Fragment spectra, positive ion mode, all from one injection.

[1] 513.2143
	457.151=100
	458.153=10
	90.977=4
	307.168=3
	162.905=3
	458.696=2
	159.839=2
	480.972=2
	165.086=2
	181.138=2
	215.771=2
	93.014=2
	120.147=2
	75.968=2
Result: Likely formula C23H40O7P2 ([M+Na]+, ion C23H40NaO7P2+). Another ion of the same compound would help confirm this. Estimated probability 0.72. Retention time: 439 s.
Assigned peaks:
  457.151 C19H32NaO7P2+

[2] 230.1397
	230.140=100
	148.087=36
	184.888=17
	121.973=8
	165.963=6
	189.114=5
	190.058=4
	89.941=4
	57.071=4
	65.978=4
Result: Tentative composition C12H16N5+. A better scan would help confirm this. Estimated probability 0.70. Retention time: 441 s.
Assigned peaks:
  57.071 C4H9+
  148.087 C8H10N3+
  189.114 C10H13N4+
  230.140 C12H16N5+ precursor

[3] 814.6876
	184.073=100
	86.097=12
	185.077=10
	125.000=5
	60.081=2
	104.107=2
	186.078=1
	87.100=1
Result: Lipid SM 42:2;O2 (C47H93N2O6P, [M+H]+); chains and positions are not fixed. What was isolated is the M+1 isotope of that ion. Estimated probability 0.93. Retention time: 443 s.

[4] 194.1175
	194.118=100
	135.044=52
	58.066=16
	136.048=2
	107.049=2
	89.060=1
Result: [M]+ of C11H16NO2; best candidate, uncertain: (4-carboxyphenyl)methyl-trimethylazanium, C[N+](C)(C)Cc1ccc(C(=O)O)cc1. Estimated probability 0.58. Retention time: 444 s.
Assigned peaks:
  58.066 C3H8N+
  135.044 C8H7O2+
  194.118 C11H16NO2+ precursor
Structure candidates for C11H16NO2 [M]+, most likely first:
  0.58 (4-carboxyphenyl)methyl-trimethylazanium, C[N+](C)(C)Cc1ccc(C(=O)O)cc1
  0.06 (3-carboxyphenyl)methyl-trimethylazanium, C[N+](C)(C)Cc1cccc(C(=O)O)c1
  0.36 none of these

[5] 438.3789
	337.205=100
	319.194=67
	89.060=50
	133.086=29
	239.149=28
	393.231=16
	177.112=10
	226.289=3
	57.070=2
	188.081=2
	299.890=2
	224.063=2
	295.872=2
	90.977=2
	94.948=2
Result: Ion formula C23H52NO6+; adduct and structure open. A better scan would help confirm this. Much of the strong signal is not assigned to this ion. Retention time: 445 s.

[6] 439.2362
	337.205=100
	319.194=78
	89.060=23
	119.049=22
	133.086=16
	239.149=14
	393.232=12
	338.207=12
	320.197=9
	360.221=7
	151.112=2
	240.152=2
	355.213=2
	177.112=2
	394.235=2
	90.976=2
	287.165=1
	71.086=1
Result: Losses from the precursor: CH2O2 to 393.232. Fragments with one fitting formula: 133.086 C6H13O3+, 89.060 C4H9O2+. Retention time: 446 s.

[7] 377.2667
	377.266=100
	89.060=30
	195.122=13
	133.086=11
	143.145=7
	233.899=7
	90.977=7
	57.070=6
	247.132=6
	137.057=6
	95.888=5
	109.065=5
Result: Tentative composition C21H38NaO4+. Another ion of the same compound would help confirm this. Estimated probability 0.88. Retention time: 448 s.
Assigned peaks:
  57.070 C4H9+
  109.065 C7H9O+
  137.057 C6H10NaO2+
  377.266 C21H38NaO4+ precursor

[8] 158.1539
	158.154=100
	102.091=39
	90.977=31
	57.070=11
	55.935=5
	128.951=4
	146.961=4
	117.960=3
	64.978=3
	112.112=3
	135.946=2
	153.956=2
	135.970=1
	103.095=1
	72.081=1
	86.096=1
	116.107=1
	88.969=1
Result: Likely formula C9H19NO ([M+H]+, ion C9H20NO+). Estimated probability 0.88. Retention time: 448 s.
Assigned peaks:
  57.070 C4H9+
  102.091 C5H12NO+
  112.112 C7H14N+
  158.154 C9H20NO+ precursor

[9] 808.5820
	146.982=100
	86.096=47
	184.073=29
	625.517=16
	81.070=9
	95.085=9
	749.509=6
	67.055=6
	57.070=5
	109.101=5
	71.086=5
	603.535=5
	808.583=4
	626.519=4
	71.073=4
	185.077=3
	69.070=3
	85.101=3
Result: Tentative composition C44H84NNaO8P+. Class: Glycerophospholipids. Estimated probability 0.77. Retention time: 449 s.
Assigned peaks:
  57.070 C4H9+
  67.055 C5H7+
  71.086 C5H11+
  81.070 C6H9+
  86.096 C5H12N+
  95.085 C7H11+
  109.101 C8H13+
  146.982 C2H5NaO4P+
  749.509 C41H75NaO8P+
  808.583 C44H84NNaO8P+ precursor

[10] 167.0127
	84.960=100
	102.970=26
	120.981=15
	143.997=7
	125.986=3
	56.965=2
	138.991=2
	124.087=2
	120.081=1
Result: Likely inorganic or metal-containing ion. Estimated probability 0.80. Retention time: 449 s.

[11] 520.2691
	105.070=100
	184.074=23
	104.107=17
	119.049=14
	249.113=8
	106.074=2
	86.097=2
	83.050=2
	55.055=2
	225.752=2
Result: Ranked ion formulas (unconfirmed): C31H38NO6+ 0.84. If C31H38NO6+: peaks explained: 249.113 C14H17O4+, 119.049 C8H7O+, 105.070 C8H9+, 104.107 C5H14NO+. Retention time: 450 s.

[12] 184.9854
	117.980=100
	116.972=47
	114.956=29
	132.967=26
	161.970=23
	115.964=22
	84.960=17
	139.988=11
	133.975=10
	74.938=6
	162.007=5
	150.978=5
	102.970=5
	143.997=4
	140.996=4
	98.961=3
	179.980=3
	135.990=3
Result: Likely inorganic or metal-containing ion. Estimated probability 0.80. Retention time: 451 s.

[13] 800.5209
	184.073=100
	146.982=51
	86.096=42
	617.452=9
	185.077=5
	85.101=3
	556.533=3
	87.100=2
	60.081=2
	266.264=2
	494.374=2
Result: Tentative composition C44H76NNaO8P+. Class: Glycerophospholipids. Estimated probability 0.81. Retention time: 452 s.
Assigned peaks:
  86.096 C5H12N+
  146.982 C2H5NaO4P+

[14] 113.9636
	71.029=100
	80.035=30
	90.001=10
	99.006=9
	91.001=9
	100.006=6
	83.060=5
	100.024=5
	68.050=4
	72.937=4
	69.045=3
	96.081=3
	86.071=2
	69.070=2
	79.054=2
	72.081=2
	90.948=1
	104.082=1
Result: Likely iron adduct ion: FeC2H4NO+. A better scan would help confirm this. Estimated probability 0.95. Retention time: 453 s.

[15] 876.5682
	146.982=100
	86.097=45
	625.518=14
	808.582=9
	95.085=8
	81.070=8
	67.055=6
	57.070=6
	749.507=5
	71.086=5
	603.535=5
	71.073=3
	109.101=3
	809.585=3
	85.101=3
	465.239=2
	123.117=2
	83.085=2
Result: Fragments with one fitting formula: 95.085 C7H11+, 86.097 C5H12N+, 81.070 C6H9+, 71.086 C5H11+, 67.055 C5H7+, 57.070 C4H9+. Retention time: 453 s.

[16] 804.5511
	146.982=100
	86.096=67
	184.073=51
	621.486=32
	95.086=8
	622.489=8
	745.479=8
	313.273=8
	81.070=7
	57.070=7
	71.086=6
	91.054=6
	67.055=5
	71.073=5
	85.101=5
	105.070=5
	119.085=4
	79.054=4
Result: Likely formula C44H80NO8P ([M+Na]+, ion C44H80NNaO8P+). Class: Glycerophospholipids. Estimated probability 0.75. Retention time: 453 s.
Assigned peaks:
  57.070 C4H9+
  67.055 C5H7+
  71.086 C5H11+
  81.070 C6H9+
  85.101 C6H13+
  86.096 C5H12N+
  91.054 C7H7+
  95.086 C7H11+
  105.070 C8H9+
  146.982 C2H5NaO4P+
  313.273 C19H37O3+
  745.479 C41H71NaO8P+

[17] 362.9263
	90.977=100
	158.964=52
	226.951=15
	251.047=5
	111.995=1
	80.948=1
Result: Likely salt cluster ion: C5H5O10Na6+. Estimated probability 0.94. Retention time: 453 s.

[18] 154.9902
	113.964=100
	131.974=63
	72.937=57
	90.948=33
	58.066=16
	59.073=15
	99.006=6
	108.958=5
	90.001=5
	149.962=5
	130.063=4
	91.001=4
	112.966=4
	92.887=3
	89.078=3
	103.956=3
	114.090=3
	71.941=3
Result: Likely inorganic or metal-containing ion. Estimated probability 0.80. Retention time: 454 s.

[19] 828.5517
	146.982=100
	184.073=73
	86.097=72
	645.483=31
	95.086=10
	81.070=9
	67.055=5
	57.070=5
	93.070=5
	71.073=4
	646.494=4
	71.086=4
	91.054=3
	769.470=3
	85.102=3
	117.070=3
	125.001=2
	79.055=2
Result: Likely formula C46H80NO8P ([M+Na]+, ion C46H80NNaO8P+). Class: Glycerophospholipids. Estimated probability 0.84. Retention time: 456 s.
Assigned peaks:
  57.070 C4H9+
  67.055 C5H7+
  81.070 C6H9+
  86.097 C5H12N+
  93.070 C7H9+
  95.086 C7H11+
  146.982 C2H5NaO4P+
  645.483 C34H71NaO7P+

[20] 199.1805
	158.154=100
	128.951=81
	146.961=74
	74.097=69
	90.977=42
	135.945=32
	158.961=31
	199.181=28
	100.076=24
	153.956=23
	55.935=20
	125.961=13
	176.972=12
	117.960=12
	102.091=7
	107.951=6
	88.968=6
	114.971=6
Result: Tentative composition C11H23N2O+. Much of the strong signal is not assigned to this ion. Retention time: 456 s.

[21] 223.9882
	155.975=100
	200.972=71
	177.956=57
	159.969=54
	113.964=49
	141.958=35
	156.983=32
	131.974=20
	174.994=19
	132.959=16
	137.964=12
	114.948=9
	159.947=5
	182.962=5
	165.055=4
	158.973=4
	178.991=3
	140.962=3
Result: Likely inorganic or metal-containing ion. Estimated probability 0.80. Retention time: 459 s.

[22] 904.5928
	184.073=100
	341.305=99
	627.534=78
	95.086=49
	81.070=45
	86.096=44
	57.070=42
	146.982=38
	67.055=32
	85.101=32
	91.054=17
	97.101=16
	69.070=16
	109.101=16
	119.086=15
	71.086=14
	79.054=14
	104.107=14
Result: Tentative composition C47H87NO13P+. Another ion of the same compound would help confirm this. Estimated probability 0.73. Retention time: 459 s.
Assigned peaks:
  57.070 C4H9+
  67.055 C5H7+
  69.070 C5H9+
  71.086 C5H11+
  79.054 C6H7+
  81.070 C6H9+
  85.101 C6H13+
  91.054 C7H7+
  95.086 C7H11+
  97.101 C7H13+
  109.101 C8H13+
  119.086 C9H11+
  184.073 C5H15NO4P+
  341.305 C21H41O3+
  627.534 C41H71O4+

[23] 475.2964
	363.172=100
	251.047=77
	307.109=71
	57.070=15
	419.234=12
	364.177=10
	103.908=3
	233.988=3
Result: [M+H]+ of C28H43O4P; best candidate, uncertain: bis(2,4-ditert-butylphenyl) hydrogen phosphate, CC(C)(C)c1ccc(OP(=O)(O)Oc2ccc(C(C)(C)C)cc2C(C)(C)C)c(C(C)(C)C)c1. Class: Organic phosphoric acids and derivatives. Estimated probability 0.59. Retention time: 463 s.
Assigned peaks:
  57.070 C4H9+
  251.047 C12H12O4P+
  307.109 C16H20O4P+
  363.172 C20H28O4P+
  419.234 C24H36O4P+
Structure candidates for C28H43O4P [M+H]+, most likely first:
  0.59 bis(2,4-ditert-butylphenyl) hydrogen phosphate, CC(C)(C)c1ccc(OP(=O)(O)Oc2ccc(C(C)(C)C)cc2C(C)(C)C)c(C(C)(C)C)c1
  0.41 none of these

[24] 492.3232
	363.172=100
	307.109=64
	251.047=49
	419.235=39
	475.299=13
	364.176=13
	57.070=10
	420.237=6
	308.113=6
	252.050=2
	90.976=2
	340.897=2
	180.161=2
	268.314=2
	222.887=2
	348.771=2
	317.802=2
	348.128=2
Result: [M+NH4]+ of C28H43O4P; best candidate, uncertain: bis(2,4-ditert-butylphenyl) hydrogen phosphate, CC(C)(C)c1ccc(OP(=O)(O)Oc2ccc(C(C)(C)C)cc2C(C)(C)C)c(C(C)(C)C)c1. Class: Organic phosphoric acids and derivatives. Estimated probability 0.64. Retention time: 463 s.
Assigned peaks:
  57.070 C4H9+
  251.047 C12H12O4P+
  307.109 C16H20O4P+
  363.172 C20H28O4P+
  419.235 C24H36O4P+
Structure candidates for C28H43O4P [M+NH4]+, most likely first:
  0.64 bis(2,4-ditert-butylphenyl) hydrogen phosphate, CC(C)(C)c1ccc(OP(=O)(O)Oc2ccc(C(C)(C)C)cc2C(C)(C)C)c(C(C)(C)C)c1
  0.04 bis(2,6-ditert-butylphenyl) hydrogen phosphate, CC(C)(C)c1cccc(C(C)(C)C)c1OP(=O)(O)Oc1c(C(C)(C)C)cccc1C(C)(C)C
  0.03 bis(3,5-ditert-butylphenyl) hydrogen phosphate, CC(C)(C)c1cc(OP(=O)(O)Oc2cc(C(C)(C)C)cc(C(C)(C)C)c2)cc(C(C)(C)C)c1
  0.29 none of these

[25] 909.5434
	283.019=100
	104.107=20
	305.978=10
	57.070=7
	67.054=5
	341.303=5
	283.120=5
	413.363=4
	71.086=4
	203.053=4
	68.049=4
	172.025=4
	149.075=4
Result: Tentative composition C47H83NaO13P+. A better scan would help confirm this. Estimated probability 0.69. Retention time: 464 s.
Assigned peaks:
  57.070 C4H9+
  67.054 C5H7+
  71.086 C5H11+
  203.053 C6H12NaO6+
  283.019 C6H13NaO9P+
  413.363 C25H49O4+
